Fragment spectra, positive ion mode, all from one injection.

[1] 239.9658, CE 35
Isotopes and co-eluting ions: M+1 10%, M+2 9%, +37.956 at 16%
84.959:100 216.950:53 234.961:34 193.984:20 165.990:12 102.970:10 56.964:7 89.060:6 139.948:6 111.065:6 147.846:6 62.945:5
Likely inorganic or metal-containing ion. Retention 13.0 min.

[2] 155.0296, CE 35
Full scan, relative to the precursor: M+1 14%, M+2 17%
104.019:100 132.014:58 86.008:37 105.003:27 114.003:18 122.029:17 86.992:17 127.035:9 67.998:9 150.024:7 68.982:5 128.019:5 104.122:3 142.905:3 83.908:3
Reads as magnesium adduct ion (MgC4H7N2O3+). Retention 13.0 min.

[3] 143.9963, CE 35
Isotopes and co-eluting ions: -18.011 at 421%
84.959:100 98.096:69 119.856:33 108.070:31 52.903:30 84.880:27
Likely inorganic or metal-containing ion. Retention 13.0 min.

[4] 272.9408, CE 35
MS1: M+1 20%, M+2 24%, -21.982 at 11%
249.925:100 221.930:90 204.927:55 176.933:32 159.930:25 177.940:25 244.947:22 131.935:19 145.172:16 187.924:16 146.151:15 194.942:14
Likely inorganic or metal-containing ion. Retention 13.0 min.

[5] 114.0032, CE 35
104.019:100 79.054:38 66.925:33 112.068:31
Reads as magnesium adduct ion (MgC2H4NO3+). A better scan would help confirm this. The spectrum may be mixed. Retention 13.0 min.

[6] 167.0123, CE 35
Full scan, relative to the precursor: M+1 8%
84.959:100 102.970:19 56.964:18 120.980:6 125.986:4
Likely inorganic or metal-containing ion. Retention 13.0 min.

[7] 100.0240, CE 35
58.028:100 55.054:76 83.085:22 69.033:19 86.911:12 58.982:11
Formula: undetermined. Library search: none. Retention 13.0 min.

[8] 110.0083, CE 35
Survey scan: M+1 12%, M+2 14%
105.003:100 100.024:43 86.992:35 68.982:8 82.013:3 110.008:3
Reads as magnesium adduct ion (MgC3H4NO2+). Retention 13.0 min.

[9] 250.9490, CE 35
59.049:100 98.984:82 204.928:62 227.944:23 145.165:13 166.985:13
Likely inorganic or metal-containing ion. The spectrum may be mixed. Retention 13.0 min.

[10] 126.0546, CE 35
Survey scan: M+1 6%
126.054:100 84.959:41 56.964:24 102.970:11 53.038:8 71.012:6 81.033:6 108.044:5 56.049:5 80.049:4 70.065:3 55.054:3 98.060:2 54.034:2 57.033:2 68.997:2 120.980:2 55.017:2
C6H8NO2+; most likely C6H7NO2 as [M+H]+. No structure assigned. Retention 13.0 min.

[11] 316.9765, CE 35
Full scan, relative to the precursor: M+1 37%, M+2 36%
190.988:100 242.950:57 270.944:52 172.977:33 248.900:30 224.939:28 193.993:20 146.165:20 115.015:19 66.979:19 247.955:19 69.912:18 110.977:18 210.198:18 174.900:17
Likely inorganic or metal-containing ion. Retention 13.0 min.

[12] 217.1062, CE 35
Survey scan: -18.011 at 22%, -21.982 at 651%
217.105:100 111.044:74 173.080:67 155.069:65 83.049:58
Best ion formula, uncertain: C10H17O5+. Retention 13.0 min.
Assigned peaks: m/z 217.105 precursor; m/z 173.080 C8H13O4+ (C2H4O lost); m/z 155.069 C8H11O3+ (C2H6O2 lost); m/z 111.044 C6H7O2+; m/z 83.049 C5H7O+
Ranked candidates for C10H16O5 [M+H]+: Lactone G (AA-DEG), O=C1CCCCC(=O)OCCOCCO1, p=42%; other, p=58%

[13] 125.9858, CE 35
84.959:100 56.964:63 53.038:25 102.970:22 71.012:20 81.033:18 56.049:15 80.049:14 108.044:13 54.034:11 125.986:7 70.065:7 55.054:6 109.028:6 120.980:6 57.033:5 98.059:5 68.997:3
Reads as calcium adduct ion (CaC3H4NO2+). The spectrum may be mixed. Retention 13.0 min.

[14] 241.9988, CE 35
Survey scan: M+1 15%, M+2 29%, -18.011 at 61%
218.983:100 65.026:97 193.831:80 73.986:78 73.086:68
Likely inorganic or metal-containing ion. Retention 13.0 min.

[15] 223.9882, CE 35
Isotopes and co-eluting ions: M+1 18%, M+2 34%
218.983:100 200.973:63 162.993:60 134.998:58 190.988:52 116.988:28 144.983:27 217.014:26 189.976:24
Likely inorganic or metal-containing ion. A better scan would help confirm this. Retention 13.0 min.

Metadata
Source: Homo sapiens
Mass spectrometer: Obitrap ID-X Tribrid
Run details: decomposition stage: Skeletonised; clinical group: deceased body donor; time: 219 days post-mortem; method: HILIC, positive ESI, metabolomics; material: tibial bone
Data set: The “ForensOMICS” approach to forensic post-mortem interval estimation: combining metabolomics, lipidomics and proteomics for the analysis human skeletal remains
